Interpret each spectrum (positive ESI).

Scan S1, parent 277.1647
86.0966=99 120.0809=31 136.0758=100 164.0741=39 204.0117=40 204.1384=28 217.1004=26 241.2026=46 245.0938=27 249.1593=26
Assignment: Low-mass fragments fit 136.0758 C8H10NO+, 120.0809 C8H10N+, 86.0966 C5H12N+. Commonly read as 136.0758 (tyrosine immonium), 120.0809 (phenylalanine immonium), 86.0966 (leucine or isoleucine immonium), though other structures fit. Formula: undetermined. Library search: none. Eluted at 4.1 min.

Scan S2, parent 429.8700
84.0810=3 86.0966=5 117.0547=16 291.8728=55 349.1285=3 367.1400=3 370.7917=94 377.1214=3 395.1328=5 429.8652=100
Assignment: Low-mass fragments fit 117.0547 C5H9O3+, 86.0966 C5H12N+. Formula: undetermined. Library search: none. Eluted at 4.2 min.

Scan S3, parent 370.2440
87.0442=21(C4H7O2+) 89.0598=14(C4H9O2+) 99.0441=100(C5H7O2+) 117.0546=15(C5H9O3+) 131.0704=16(C6H11O3+) 133.0860=13(C6H13O3+) 325.1857=29(C14H29O8+ (C2H7N lost)) 335.1499=9 353.1212=8 370.2430=17(precursor)
Assignment: Likely formula C16H32O8 ([M+NH4]+, ion C16H36NO8+). This scan alone may not settle the call. Eluted at 4.2 min.

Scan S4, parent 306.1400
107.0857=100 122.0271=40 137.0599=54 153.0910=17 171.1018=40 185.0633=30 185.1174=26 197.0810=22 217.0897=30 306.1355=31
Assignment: Formula: undetermined. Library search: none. Eluted at 4.2 min.

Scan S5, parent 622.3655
84.0445=11 84.0810=28 86.0966=26 89.0599=100(C4H9O2+) 116.0707=15 120.0810=13 129.1026=14 133.0861=71(C6H13O3+) 177.1128=26(C8H17O4+) 459.2788=31
Assignment: Best ion formula, uncertain: C26H56NO15+. This scan alone may not settle the call. Eluted at 4.2 min.

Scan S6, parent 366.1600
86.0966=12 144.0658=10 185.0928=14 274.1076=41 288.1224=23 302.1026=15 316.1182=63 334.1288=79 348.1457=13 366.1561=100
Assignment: Low-mass fragments fit 144.0658 C6H10NO3+, 86.0966 C5H12N+. Commonly read as 86.0966 (leucine or isoleucine immonium), though other structures fit. Formula: undetermined. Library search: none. Eluted at 4.2 min.

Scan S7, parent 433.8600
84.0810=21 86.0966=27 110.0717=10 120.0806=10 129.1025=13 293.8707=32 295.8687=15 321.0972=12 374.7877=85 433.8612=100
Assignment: Low-mass fragments fit 129.1025 C6H13N2O+, 120.0806 C8H10N+, 110.0717 C5H8N3+, 86.0966 C5H12N+, 84.0810 C5H10N+. Commonly read as 86.0966 (leucine or isoleucine immonium), 84.0810 (lysine or pipecolate immonium), though other structures fit. Formula: undetermined. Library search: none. Eluted at 4.2 min.

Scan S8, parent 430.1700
84.0810=52 86.0966=98 89.0597=56(C4H9O2+) 317.1019=50(C17H17O6+) 335.1125=52(C17H19O7+ (C2H9NO3 lost)) 349.1284=56(C18H21O7+ (CH7NO3 lost)) 363.1070=40(C18H19O8+ (CH9NO2 lost)) 370.7917=41 377.1204=67 395.1317=100
Assignment: Ion formula C19H28NO10+; adduct and structure open. Eluted at 4.2 min.

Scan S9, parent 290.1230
87.0442=13(C4H7O2+) 115.0391=100(C5H7O3+) 116.0707=21(C5H10NO2+) 138.0551=22(C7H8NO2+) 144.0656=15(C6H10NO3+) 166.0500=30 188.0741=15 198.0762=20(C9H12NO4+ (C3H8O3 lost)) 230.1031=16(C10H16NO5+ (C2H4O2 lost)) 258.0984=15(C11H16NO6+ (CH4O lost))
Assignment: [M+H]+ of C12H19NO7; a weak lead is COC(=O)CCC(=O)NC(CCC(=O)OC)C(=O)OC or something close to it. Class: Carboxylic acids and derivatives. Eluted at 4.2 min.
Possible structures for C12H19NO7 [M+H]+ (probability): COC(=O)CCC(=O)NC(CCC(=O)OC)C(=O)OC (0.11) | something else (0.89)

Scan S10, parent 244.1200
86.0966=3 87.0442=4(C4H7O2+) 115.0391=33(C5H7O3+) 124.0758=9(C7H10NO+) 130.0863=15(C6H12NO2+) 137.0347=3 152.0708=7(C8H10NO2+ (C3H8O3 lost)) 170.0815=3 184.0970=16(C9H14NO3+ (C2H4O2 lost)) 212.0919=100(C10H14NO4+ (CH4O lost))
Assignment: Likely formula C11H17NO5 ([M+H]+, ion C11H18NO5+). Eluted at 4.2 min.

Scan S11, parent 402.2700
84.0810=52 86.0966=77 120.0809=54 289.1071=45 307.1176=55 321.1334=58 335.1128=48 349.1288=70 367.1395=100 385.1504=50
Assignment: Ion formula C17H40NO9+; adduct and structure open. Much of the strong signal is not assigned to this ion. Eluted at 4.2 min.

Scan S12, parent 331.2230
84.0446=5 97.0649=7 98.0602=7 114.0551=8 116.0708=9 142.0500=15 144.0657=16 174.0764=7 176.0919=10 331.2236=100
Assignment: Low-mass fragments fit 174.0764 C7H12NO4+, 144.0657 C6H10NO3+, 142.0500 C6H8NO3+, 116.0708 C5H10NO2+, 114.0551 C5H8NO2+, 98.0602 C5H8NO+, 97.0649 C6H9O+, 84.0446 C4H6NO+. Commonly read as 84.0446 (glutamate or glutamine fragment), though other structures fit. Formula: undetermined. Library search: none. Eluted at 4.3 min.

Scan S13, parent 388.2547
86.0966=5 87.0443=100(C4H7O2+) 89.0599=10(C4H9O2+) 113.0598=8(C6H9O2+) 131.0705=29(C6H11O3+) 133.0861=5(C6H13O3+) 175.0968=7(C8H15O4+) 176.0921=4 219.1230=15 307.1757=8(C14H27O7+ (C2H11NO2 lost))
Assignment: [M+NH4]+ of C16H34O9; best candidate, uncertain: Octaethylene glycol, OCCOCCOCCOCCOCCOCCOCCOCCO. Class: Organooxygen compounds. Eluted at 4.3 min.
Possible structures for C16H34O9 [M+NH4]+ (probability): Octaethylene glycol, OCCOCCOCCOCCOCCOCCOCCOCCO (0.59) | something else (0.41)

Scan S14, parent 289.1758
84.0446=42(C4H6NO+) 86.0966=100(C5H12N+) 98.0601=59(C5H8NO+) 146.1177=74(C7H16NO2+) 163.0756=42(C10H11O2+) 191.0705=78 197.1290=39(C10H17N2O2+ (C3H8O3 lost)) 211.1442=70(C11H19N2O2+ (C2H6O3 lost)) 271.0726=59 271.1658=84(C13H23N2O4+ (H2O lost))
Assignment: Likely formula C13H24N2O5 ([M+H]+, ion C13H25N2O5+). This scan alone may not settle the call. Eluted at 4.3 min.

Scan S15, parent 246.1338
100.0394=43(C4H6NO2+) 114.0551=19(C5H8NO2+) 115.0391=17(C5H7O3+) 132.0656=25(C5H10NO3+) 142.0500=35(C6H8NO3+) 155.0704=23(C8H11O3+ (C3H9NO2 lost)) 172.0970=26(C8H14NO3+ (C3H6O2 lost)) 186.1127=21(C9H16NO3+ (C2H4O2 lost)) 214.1076=100(C10H16NO4+ (CH4O lost)) 246.1331=14(precursor)
Assignment: Likely formula C11H19NO5 ([M+H]+, ion C11H20NO5+). Eluted at 4.3 min.

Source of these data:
Source given for the study: environmental samples
Acquired on: Q Exactive
Sample metadata: setting: coral reef, Moorea; material: reef seawater dissolved organic matter (PPL extract); extract: solid-phase extraction (PPL)
Project: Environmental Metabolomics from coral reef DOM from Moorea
